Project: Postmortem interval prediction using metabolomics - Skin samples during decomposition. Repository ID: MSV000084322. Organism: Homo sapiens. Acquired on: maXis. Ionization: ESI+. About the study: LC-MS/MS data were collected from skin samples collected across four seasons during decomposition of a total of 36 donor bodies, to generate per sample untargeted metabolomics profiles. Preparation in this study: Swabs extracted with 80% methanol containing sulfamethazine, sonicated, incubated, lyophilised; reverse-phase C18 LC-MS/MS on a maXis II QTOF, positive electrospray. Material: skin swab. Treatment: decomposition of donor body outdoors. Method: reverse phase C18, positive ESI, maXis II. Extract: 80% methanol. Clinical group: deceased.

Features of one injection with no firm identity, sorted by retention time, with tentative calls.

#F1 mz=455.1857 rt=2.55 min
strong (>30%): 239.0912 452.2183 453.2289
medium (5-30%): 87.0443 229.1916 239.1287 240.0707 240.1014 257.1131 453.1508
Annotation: By mass alone: 87.0443 C4H7O2+. No confident formula. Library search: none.

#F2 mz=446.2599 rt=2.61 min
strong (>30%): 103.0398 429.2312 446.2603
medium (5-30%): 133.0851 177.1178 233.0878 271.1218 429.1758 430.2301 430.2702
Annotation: No confident formula. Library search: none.

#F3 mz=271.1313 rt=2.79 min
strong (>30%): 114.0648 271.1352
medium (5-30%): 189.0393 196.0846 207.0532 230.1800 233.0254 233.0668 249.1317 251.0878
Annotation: By mass alone: 114.0648 C4H8N3O+. No confident formula. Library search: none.
